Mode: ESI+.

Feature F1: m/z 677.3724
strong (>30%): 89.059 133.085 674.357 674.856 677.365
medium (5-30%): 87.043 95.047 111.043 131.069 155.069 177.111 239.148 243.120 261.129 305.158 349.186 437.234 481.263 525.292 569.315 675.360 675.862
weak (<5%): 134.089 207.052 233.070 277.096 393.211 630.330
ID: Fragments with one fitting formula: 131.069 C6H11O3+, 89.059 C4H9O2+, 87.043 C4H7O2+. Commonly read as 89.059 (polyethylene glycol unit), though other structures fit. No formula scored well. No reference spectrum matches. It comes off at 2.8 min.

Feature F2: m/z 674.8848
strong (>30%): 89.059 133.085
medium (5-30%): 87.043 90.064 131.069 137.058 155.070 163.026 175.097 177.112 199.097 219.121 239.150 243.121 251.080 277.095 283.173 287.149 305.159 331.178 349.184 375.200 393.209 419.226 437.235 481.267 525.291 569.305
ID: Fragments with one fitting formula: 133.085 C6H13O3+, 89.059 C4H9O2+, 87.043 C4H7O2+. Commonly read as 133.085 (polyethylene glycol unit), 89.059 (polyethylene glycol unit), though other structures fit. No formula scored well. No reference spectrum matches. It comes off at 2.8 min.

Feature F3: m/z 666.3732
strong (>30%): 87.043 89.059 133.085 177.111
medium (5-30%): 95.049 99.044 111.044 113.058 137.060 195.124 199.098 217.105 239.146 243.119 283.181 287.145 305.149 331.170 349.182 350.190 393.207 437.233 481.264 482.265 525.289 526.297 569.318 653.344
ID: Fragments with one fitting formula: 133.085 C6H13O3+, 111.044 C6H7O2+, 99.044 C5H7O2+, 95.049 C6H7O+, 89.059 C4H9O2+, 87.043 C4H7O2+. Commonly read as 133.085 (polyethylene glycol unit), 89.059 (polyethylene glycol unit), though other structures fit. No formula scored well. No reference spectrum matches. It comes off at 2.8 min.

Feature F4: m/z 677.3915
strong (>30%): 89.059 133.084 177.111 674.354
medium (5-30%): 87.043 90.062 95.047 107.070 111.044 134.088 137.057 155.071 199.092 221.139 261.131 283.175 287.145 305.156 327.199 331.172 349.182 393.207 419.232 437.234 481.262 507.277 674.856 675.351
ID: Fragments with one fitting formula: 107.070 C4H11O3+, 89.059 C4H9O2+. Commonly read as 89.059 (polyethylene glycol unit), though other structures fit. No formula scored well. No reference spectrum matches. It comes off at 2.8 min.

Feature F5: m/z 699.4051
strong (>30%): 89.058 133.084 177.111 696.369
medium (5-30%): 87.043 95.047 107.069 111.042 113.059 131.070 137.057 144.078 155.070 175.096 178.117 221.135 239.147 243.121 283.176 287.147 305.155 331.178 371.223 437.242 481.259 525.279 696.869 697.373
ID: Ion C36H55N6O8+, likely [2M+H]+ of C18H27N3O4; structure open. Another ion of the same compound would help confirm this. It comes off at 2.8 min.
Annotated peaks: 87.043: C4H7O2+; 107.069: C4H11O3+; 111.042: C6H7O2+; 113.059: C6H9O2+; 131.070: C6H11O3+; 155.070: C8H11O3+; 221.135: C6H17N6O3+; 239.147: C10H23O6+; 305.155: C10H21N6O5+; 331.178: C22H23N2O+; 371.223: C12H31N6O7+; 437.242: C26H33N2O4+

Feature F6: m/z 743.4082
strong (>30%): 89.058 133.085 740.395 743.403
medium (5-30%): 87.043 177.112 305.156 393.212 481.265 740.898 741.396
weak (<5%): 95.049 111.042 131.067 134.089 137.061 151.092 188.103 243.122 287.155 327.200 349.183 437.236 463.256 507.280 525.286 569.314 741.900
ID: Fragments with one fitting formula: 95.049 C6H7O+, 87.043 C4H7O2+. No formula scored well. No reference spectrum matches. It comes off at 2.8 min.

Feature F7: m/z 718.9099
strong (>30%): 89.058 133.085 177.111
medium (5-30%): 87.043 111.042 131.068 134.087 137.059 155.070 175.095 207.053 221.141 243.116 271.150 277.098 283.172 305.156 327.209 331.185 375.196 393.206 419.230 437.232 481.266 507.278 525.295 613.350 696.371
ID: Fragments with one fitting formula: 155.070 C8H11O3+, 87.043 C4H7O2+. No formula scored well. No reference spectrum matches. It comes off at 2.8 min.

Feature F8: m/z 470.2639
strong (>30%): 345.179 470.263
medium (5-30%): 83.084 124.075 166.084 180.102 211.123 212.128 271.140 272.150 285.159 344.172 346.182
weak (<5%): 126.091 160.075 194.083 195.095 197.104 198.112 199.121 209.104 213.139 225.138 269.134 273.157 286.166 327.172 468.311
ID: Ion formula probably C26H36N3O5+. It comes off at 2.8 min.
Annotated peaks: 124.075: C7H10NO+; 126.091: C7H12NO+; 160.075: C10H10NO+; 198.112: C10H16NO3+; 199.121: C13H15N2+; 212.128: C14H16N2+•; 225.138: C15H17N2+; 271.140: C13H21NO5+•; 272.150: C16H20N2O2+•; 273.157: C16H21N2O2+; 285.159: C17H21N2O2+; 327.172: C24H23O+; 344.172: C19H24N2O4+•; 345.179: C19H25N2O4+; 470.263: precursor

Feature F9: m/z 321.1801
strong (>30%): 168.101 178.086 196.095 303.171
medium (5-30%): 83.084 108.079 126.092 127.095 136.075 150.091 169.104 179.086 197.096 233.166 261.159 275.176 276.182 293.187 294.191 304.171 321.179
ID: Ion formula probably C17H25N2O4+. This scan alone may not settle the call. It comes off at 2.9 min.

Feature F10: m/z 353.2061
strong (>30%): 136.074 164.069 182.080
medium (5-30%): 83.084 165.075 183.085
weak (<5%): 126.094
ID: Ion formula probably C18H29N2O5+. It comes off at 2.9 min.
Annotated peaks: 136.074: C8H10NO+; 164.069: C9H10NO2+; 182.080: C9H12NO3+

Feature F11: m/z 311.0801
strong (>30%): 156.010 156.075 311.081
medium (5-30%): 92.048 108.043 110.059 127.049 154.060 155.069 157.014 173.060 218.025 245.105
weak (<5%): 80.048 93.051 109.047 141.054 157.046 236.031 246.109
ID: [M+H]+ of C12H14N4O4S, probably Sulfadimethoxine, COc1cc(NS(=O)(=O)c2ccc(N)cc2)nc(OC)n1. It comes off at 2.9 min.
Structure candidates for C12H14N4O4S [M+H]+, most likely first: Sulfadimethoxine, COc1cc(NS(=O)(=O)c2ccc(N)cc2)nc(OC)n1 (77%); sulphamoprine, COc1cc(OC)nc(NS(=O)(=O)c2ccc(N)cc2)n1 (9%); Sulfadoxine, COc1ncnc(NS(=O)(=O)c2ccc(N)cc2)c1OC (5%); none of these (9%)
Annotated peaks: 92.048: C6H6N+ (*c1ccc(N)cc1); 108.043: C6H6NO+; 110.059: C6H8NO+; 127.049: C5H7N2O2+; 141.054: C7H9O3+; 154.060: C6H8N3O2+ (*Nc1cc(OC)nc(OC)n1); 155.069: C8H11O3+; 156.010: C6H6NO2S+ (*S(=O)(=O)c1ccc(N)cc1); 156.075: C6H10N3O2+ (*Nc1cc(OC)nc(OC)n1); 218.025: C11H8NO2S+; 311.081: precursor

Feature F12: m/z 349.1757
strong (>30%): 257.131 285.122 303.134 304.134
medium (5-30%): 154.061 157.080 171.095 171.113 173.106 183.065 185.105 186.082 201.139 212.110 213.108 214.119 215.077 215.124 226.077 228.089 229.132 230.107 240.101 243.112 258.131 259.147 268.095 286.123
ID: Ion formula probably C18H25N2O5+. This scan alone may not settle the call. It comes off at 2.9 min.

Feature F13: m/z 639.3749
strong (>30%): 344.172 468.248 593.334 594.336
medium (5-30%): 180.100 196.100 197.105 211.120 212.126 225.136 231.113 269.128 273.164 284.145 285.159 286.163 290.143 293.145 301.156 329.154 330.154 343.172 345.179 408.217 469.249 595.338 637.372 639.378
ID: Ion formula probably C35H51N4O7+. This scan alone may not settle the call. It comes off at 2.9 min.
Annotated peaks: 180.100: C10H14NO2+; 211.120: C11H17NO3+•; 212.126: C11H18NO3+; 225.136: C15H17N2+; 269.128: C16H17N2O2+; 285.159: C17H21N2O2+; 293.145: C10H21N4O6+; 301.156: C22H21O+; 330.154: C15H24NO7+; 343.172: C17H27O7+; 344.172: C22H22N3O+; 345.179: C19H25N2O4+

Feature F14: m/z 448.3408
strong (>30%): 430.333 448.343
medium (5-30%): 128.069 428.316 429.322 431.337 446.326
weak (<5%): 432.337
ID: The ion is C27H46NO4+. This scan alone may not settle the call. It comes off at 2.9 min.

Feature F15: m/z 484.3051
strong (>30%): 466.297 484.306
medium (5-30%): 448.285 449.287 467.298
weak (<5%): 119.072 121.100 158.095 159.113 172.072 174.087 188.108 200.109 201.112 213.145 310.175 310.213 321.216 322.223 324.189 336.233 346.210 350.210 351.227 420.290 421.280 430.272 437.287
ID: Fragments with one fitting formula: 158.095 C11H12N+, 121.100 C9H13+. No formula scored well. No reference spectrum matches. It comes off at 3.0 min.

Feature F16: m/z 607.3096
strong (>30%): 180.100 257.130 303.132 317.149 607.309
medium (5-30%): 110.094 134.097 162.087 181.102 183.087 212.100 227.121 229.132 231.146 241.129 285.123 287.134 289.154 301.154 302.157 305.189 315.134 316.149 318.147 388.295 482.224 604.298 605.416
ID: Ion C33H43N4O7+, likely [M+H]+ of C33H42N4O7; structure open. This scan alone may not settle the call. It comes off at 3.0 min.
Annotated peaks: 180.100: C10H14NO2+; 183.087: C7H11N4O2+; 229.132: C14H17N2O+; 257.130: C20H17+; 285.123: C16H17N2O3+; 289.154: C16H21N2O3+; 301.154: C17H21N2O3+; 303.132: C16H19N2O4+; 305.189: C22H25O+; 315.134: C20H17N3O+•; 317.149: C17H21N2O4+; 318.147: C21H20NO2+; 482.224: C26H32N3O6+; 607.309: precursor

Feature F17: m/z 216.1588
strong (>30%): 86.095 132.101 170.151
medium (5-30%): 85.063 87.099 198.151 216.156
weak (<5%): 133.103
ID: Ion C11H22NO3+, likely [M+H]+ of C11H21NO3; structure open. This scan alone may not settle the call. It comes off at 3.0 min.
Annotated peaks: 86.095: C5H12N+; 132.101: C6H14NO2+; 216.156: precursor

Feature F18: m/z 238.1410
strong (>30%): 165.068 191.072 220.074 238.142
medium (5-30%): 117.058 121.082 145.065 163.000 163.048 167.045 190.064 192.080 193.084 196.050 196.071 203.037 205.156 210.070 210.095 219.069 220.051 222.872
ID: The ion is C11H21NNaO3+. Another ion of the same compound would help confirm this. It comes off at 3.0 min.

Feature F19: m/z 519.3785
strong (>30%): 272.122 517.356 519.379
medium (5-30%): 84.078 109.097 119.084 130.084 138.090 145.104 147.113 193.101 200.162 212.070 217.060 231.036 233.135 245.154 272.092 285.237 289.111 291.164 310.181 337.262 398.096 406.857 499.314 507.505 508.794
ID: Ion formula probably C30H51N2O5+. This scan alone may not settle the call. It comes off at 3.1 min.

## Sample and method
Source: Homo sapiens
Acquired on: maXis
Study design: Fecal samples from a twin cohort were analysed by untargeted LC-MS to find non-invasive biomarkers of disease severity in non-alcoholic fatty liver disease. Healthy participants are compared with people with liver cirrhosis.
Clinical group: liver cirrhosis
Material: feces
Extract: methanol-water (1:1)
Method: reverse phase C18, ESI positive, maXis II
Study: twin study
MassIVE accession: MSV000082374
